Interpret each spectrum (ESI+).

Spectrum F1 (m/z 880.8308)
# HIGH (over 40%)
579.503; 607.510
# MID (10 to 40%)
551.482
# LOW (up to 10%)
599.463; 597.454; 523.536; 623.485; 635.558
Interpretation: Best ion formula, uncertain: C55H110NO6+. Much of the strong signal is not assigned to this ion. Retention time: 29.2 min.

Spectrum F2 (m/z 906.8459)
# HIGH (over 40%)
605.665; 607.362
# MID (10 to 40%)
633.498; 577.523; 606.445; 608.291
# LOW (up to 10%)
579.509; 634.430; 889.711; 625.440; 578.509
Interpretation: The ion is C57H112NO6+. Much of the strong signal is not assigned to this ion. Retention time: 29.1 min.

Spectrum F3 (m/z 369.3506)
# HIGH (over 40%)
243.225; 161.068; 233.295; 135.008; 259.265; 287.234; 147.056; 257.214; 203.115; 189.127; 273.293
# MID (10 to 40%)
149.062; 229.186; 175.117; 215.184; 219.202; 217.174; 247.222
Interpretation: The ion is C27H45+. This scan alone may not settle the call. Much of the strong signal is not assigned to this ion. Retention time: 29.0 min.

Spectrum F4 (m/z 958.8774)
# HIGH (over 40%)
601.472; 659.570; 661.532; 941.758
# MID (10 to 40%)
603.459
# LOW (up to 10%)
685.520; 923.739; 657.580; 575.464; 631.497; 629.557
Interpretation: Best ion formula, uncertain: C61H116NO6+. Much of the strong signal is not assigned to this ion. Retention time: 29.2 min.

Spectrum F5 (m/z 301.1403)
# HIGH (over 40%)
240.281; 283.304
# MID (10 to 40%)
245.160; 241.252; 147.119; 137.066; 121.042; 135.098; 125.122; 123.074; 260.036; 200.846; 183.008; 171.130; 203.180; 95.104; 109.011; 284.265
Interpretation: Best ion formula, uncertain: C16H22NaO4+. This scan alone may not settle the call. Retention time: 29.2 min.

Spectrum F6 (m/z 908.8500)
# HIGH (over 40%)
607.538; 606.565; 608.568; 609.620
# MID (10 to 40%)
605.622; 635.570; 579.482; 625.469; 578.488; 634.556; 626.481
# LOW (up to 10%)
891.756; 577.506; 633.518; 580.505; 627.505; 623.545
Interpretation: Best ion formula, uncertain: C57H112NO6+. What was isolated is the M+2 isotope of that ion. Retention time: 29.1 min.

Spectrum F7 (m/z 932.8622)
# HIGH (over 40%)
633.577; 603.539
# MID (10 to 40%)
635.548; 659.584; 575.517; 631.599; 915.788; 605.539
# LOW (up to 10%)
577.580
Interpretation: The ion is C59H114NO6+. Retention time: 29.2 min.

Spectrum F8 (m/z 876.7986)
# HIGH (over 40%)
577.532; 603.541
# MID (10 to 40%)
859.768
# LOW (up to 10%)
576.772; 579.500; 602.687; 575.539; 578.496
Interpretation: The ion is C55H106NO6+. Retention time: 29.1 min.

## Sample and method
Source: Homo sapiens
MS platform: LTQ Velos ETD
Clinical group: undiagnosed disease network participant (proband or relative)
Material: blood plasma
Method: LC-MS/MS lipidomics, positive mode
Project: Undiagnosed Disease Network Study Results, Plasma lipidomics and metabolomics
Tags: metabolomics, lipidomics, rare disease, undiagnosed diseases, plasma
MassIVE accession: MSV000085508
